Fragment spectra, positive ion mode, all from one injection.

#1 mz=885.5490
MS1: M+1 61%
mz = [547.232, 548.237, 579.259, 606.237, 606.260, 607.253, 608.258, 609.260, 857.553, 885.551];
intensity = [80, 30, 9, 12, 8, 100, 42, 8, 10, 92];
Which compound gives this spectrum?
C55H73N4O6+; most likely C55H72N4O6 as [M+H]+. No structure assigned. Retention time: 5.2 min. CE 20.
Peaks:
- 547.232 C33H31N4O4+
- 579.259 C34H35N4O5+
- 606.260 C36H36N3O6+
- 607.253 C35H35N4O6+
- 857.553 C54H73N4O5+
- 885.551 C55H73N4O6+ (precursor)
Structure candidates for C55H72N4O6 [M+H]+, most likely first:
- C=CC1=C(C)C2=NC1=CC1=NC(=C(CC)C1=CO)C=c1[nH]c3c(c1C)C(=O)C(C(=O)OC)C=3C1=NC(=C2)C(C)C1CCC(=O)OCC=C(C)CCCC(C)CCCC(C)CCCC(C)C (30%)
- C=CC1=C(C)C2=NC1=CC1=NC(=CC3=NC4=C(C5=NC(=C2)C(C)C5CCC(=O)OCC=C(C)CCCC(C)CCCC(C)CCCC(C)C)C(O)(C(=O)OC)C(=O)C4=C3C)C(CC)=C1C (7%)
- C=CC1=C2C=C3N=C(C=c4[nH]c5c(c4C)C(=O)C(C(=O)OC)C=5C4=NC(=CC(=N2)C1=CO)C(C)C4CCC(=O)OCC=C(C)CCCC(C)CCCC(C)CCCC(C)C)C(CC)=C3C (4%)
- not listed (59%)

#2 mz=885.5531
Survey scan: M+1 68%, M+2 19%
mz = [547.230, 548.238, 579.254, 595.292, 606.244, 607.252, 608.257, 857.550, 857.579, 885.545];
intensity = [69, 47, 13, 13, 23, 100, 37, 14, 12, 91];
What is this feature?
C55H73N4O6+; most likely C55H72N4O6 as [M+H]+. No structure assigned. Retention time: 5.3 min. CE 20.
Peaks:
- 547.230 C33H31N4O4+
- 607.252 C35H35N4O6+
- 885.545 C55H73N4O6+ (precursor)
Structure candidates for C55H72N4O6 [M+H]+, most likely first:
- C=CC1=C(C)C2=NC1=CC1=NC(=C(CC)C1=CO)C=c1[nH]c3c(c1C)C(=O)C(C(=O)OC)C=3C1=NC(=C2)C(C)C1CCC(=O)OCC=C(C)CCCC(C)CCCC(C)CCCC(C)C (30%)
- C=CC1=C(C)C2=NC1=CC1=NC(=CC3=NC4=C(C5=NC(=C2)C(C)C5CCC(=O)OCC=C(C)CCCC(C)CCCC(C)CCCC(C)C)C(O)(C(=O)OC)C(=O)C4=C3C)C(CC)=C1C (7%)
- C=CC1=C2C=C3N=C(C=c4[nH]c5c(c4C)C(=O)C(C(=O)OC)C=5C4=NC(=CC(=N2)C1=CO)C(C)C4CCC(=O)OCC=C(C)CCCC(C)CCCC(C)CCCC(C)C)C(CC)=C3C (4%)
- not listed (59%)

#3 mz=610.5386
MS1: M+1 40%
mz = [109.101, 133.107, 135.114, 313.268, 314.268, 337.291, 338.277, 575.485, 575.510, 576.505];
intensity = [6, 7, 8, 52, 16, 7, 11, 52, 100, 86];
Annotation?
The ion is C37H72NO5+. Retention time: 5.2 min. CE 20.

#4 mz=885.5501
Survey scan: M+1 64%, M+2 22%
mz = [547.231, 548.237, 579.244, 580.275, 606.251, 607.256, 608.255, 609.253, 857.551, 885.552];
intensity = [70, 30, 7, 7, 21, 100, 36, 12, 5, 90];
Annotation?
C55H73N4O6+; most likely C55H72N4O6 as [M+H]+. No structure assigned. Class: Tetrapyrroles and derivatives. Retention time: 5.2 min. CE 20.
Peaks:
- 547.231 C33H31N4O4+
- 579.244 C35H35N2O6+
- 607.256 C35H35N4O6+
- 857.551 C54H73N4O5+
- 885.552 C55H73N4O6+ (precursor)
Structure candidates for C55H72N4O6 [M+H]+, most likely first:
- C=CC1=C(C)C2=NC1=CC1=NC(=C(CC)C1=CO)C=c1[nH]c3c(c1C)C(=O)C(C(=O)OC)C=3C1=NC(=C2)C(C)C1CCC(=O)OCC=C(C)CCCC(C)CCCC(C)CCCC(C)C (30%)
- C=CC1=C(C)C2=NC1=CC1=NC(=CC3=NC4=C(C5=NC(=C2)C(C)C5CCC(=O)OCC=C(C)CCCC(C)CCCC(C)CCCC(C)C)C(O)(C(=O)OC)C(=O)C4=C3C)C(CC)=C1C (7%)
- C=CC1=C2C=C3N=C(C=c4[nH]c5c(c4C)C(=O)C(C(=O)OC)C=5C4=NC(=CC(=N2)C1=CO)C(C)C4CCC(=O)OCC=C(C)CCCC(C)CCCC(C)CCCC(C)C)C(CC)=C3C (4%)
- not listed (59%)

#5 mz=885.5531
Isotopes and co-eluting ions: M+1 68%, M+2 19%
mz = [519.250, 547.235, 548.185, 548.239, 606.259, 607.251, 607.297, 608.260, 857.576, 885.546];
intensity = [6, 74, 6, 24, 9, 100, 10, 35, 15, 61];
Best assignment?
C55H73N4O6+; most likely C55H72N4O6 as [M+H]+. No structure assigned. Retention time: 5.3 min. CE 20.
Peaks:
- 547.235 C33H31N4O4+
- 548.185 C32H26N3O6+
- 606.259 C36H36N3O6+
- 607.251 C35H35N4O6+
- 885.546 C55H73N4O6+ (precursor)
Structure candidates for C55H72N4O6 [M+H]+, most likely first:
- C=CC1=C(C)C2=NC1=CC1=NC(=C(CC)C1=CO)C=c1[nH]c3c(c1C)C(=O)C(C(=O)OC)C=3C1=NC(=C2)C(C)C1CCC(=O)OCC=C(C)CCCC(C)CCCC(C)CCCC(C)C (30%)
- C=CC1=C(C)C2=NC1=CC1=NC(=CC3=NC4=C(C5=NC(=C2)C(C)C5CCC(=O)OCC=C(C)CCCC(C)CCCC(C)CCCC(C)C)C(O)(C(=O)OC)C(=O)C4=C3C)C(CC)=C1C (7%)
- C=CC1=C2C=C3N=C(C=c4[nH]c5c(c4C)C(=O)C(C(=O)OC)C=5C4=NC(=CC(=N2)C1=CO)C(C)C4CCC(=O)OCC=C(C)CCCC(C)CCCC(C)CCCC(C)C)C(CC)=C3C (4%)
- not listed (59%)

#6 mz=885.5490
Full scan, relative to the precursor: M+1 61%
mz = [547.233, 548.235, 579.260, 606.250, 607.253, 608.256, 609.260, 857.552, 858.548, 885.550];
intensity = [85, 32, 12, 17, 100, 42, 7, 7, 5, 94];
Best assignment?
C55H73N4O6+; most likely C55H72N4O6 as [M+H]+. No structure assigned. Retention time: 5.2 min. CE 20.
Peaks:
- 547.233 C33H31N4O4+
- 579.260 C34H35N4O5+
- 607.253 C35H35N4O6+
- 857.552 C54H73N4O5+
- 885.550 C55H73N4O6+ (precursor)
Structure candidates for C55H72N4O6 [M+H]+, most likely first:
- C=CC1=C(C)C2=NC1=CC1=NC(=C(CC)C1=CO)C=c1[nH]c3c(c1C)C(=O)C(C(=O)OC)C=3C1=NC(=C2)C(C)C1CCC(=O)OCC=C(C)CCCC(C)CCCC(C)CCCC(C)C (30%)
- C=CC1=C(C)C2=NC1=CC1=NC(=CC3=NC4=C(C5=NC(=C2)C(C)C5CCC(=O)OCC=C(C)CCCC(C)CCCC(C)CCCC(C)C)C(O)(C(=O)OC)C(=O)C4=C3C)C(CC)=C1C (7%)
- C=CC1=C2C=C3N=C(C=c4[nH]c5c(c4C)C(=O)C(C(=O)OC)C=5C4=NC(=CC(=N2)C1=CO)C(C)C4CCC(=O)OCC=C(C)CCCC(C)CCCC(C)CCCC(C)C)C(CC)=C3C (4%)
- not listed (59%)

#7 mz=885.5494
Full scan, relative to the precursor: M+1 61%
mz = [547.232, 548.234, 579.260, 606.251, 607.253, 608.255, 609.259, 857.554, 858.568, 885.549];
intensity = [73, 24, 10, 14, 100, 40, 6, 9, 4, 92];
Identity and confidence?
C55H73N4O6+; most likely C55H72N4O6 as [M+H]+. No structure assigned. Retention time: 5.2 min. CE 20.
Peaks:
- 547.232 C33H31N4O4+
- 579.260 C34H35N4O5+
- 607.253 C35H35N4O6+
- 857.554 C54H73N4O5+
- 885.549 C55H73N4O6+ (precursor)
Structure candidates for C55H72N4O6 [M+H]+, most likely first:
- C=CC1=C(C)C2=NC1=CC1=NC(=C(CC)C1=CO)C=c1[nH]c3c(c1C)C(=O)C(C(=O)OC)C=3C1=NC(=C2)C(C)C1CCC(=O)OCC=C(C)CCCC(C)CCCC(C)CCCC(C)C (30%)
- C=CC1=C(C)C2=NC1=CC1=NC(=CC3=NC4=C(C5=NC(=C2)C(C)C5CCC(=O)OCC=C(C)CCCC(C)CCCC(C)CCCC(C)C)C(O)(C(=O)OC)C(=O)C4=C3C)C(CC)=C1C (7%)
- C=CC1=C2C=C3N=C(C=c4[nH]c5c(c4C)C(=O)C(C(=O)OC)C=5C4=NC(=CC(=N2)C1=CO)C(C)C4CCC(=O)OCC=C(C)CCCC(C)CCCC(C)CCCC(C)C)C(CC)=C3C (4%)
- not listed (59%)

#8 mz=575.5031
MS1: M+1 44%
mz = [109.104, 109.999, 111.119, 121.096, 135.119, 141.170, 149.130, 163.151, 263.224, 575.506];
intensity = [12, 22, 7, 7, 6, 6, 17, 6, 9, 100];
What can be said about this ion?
Best ion formula, uncertain: C37H67O4+. Retention time: 5.2 min. CE 20.

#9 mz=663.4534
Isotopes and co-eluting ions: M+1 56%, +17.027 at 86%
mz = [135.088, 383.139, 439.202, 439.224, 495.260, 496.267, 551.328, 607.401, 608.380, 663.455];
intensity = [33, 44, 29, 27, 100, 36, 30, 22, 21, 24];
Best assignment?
C42H64O4P+; most likely C42H63O4P as [M+H]+. No structure assigned. Some main peaks are unassigned, so the spectrum may be mixed. Retention time: 5.2 min. CE 20.

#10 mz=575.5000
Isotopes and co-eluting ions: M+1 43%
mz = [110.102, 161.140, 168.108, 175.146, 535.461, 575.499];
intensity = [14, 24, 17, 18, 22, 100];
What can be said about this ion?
Best ion formula, uncertain: C37H67O4+. This scan alone may not settle the call. Retention time: 5.2 min. CE 20.

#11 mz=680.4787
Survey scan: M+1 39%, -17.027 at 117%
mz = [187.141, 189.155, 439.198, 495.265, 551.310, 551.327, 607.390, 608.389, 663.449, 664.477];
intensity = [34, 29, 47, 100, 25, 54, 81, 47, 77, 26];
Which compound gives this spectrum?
Best ion formula, uncertain: C42H67NO4P+. Retention time: 5.2 min. CE 20.
Peaks:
- 495.265 C30H40O4P+
- 551.327 C34H48O4P+
- 607.390 C38H56O4P+
- 608.389 C37H55NO4P+
- 663.449 C42H64O4P+

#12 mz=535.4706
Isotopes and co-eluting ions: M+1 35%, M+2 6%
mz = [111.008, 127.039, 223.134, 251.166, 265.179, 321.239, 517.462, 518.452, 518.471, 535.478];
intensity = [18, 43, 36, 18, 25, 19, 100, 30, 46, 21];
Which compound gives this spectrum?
Best ion formula, uncertain: C34H63O4+. Retention time: 5.2 min. CE 20.
Peaks:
- 111.008 C5H3O3+
- 127.039 C6H7O3+
- 223.134 C13H19O3+
- 251.166 C15H23O3+
- 265.179 C16H25O3+
- 517.462 C34H61O3+
- 535.478 C34H63O4+ (precursor)

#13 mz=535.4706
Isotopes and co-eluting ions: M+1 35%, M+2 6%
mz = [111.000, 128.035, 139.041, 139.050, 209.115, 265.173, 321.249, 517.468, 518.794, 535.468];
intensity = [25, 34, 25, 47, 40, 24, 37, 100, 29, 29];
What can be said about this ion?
Best ion formula, uncertain: C34H63O4+. This scan alone may not settle the call. Some main peaks are unassigned, so the spectrum may be mixed. Retention time: 5.2 min. CE 20.

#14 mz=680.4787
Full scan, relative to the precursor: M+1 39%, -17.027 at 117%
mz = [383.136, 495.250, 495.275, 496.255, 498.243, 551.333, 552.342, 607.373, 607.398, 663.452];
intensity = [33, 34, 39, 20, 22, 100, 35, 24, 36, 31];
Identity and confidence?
The ion is C42H67NO4P+. This ion alone may not settle the call. Retention time: 5.2 min. CE 20.

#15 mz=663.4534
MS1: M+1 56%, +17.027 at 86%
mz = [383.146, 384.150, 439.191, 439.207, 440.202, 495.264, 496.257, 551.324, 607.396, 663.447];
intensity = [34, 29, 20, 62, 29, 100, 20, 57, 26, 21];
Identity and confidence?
C42H64O4P+; most likely C42H63O4P as [M+H]+. No structure assigned. Retention time: 5.2 min. CE 20.

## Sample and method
Listed for the study as a whole: Arabidopsis thaliana, Oryza sativa, Solanum melongena, blank sample
Mass spectrometer: Waters XEVO-G2QTOF
Data set: A lipidome atlas in MS-DIAL 4 (Plants study)
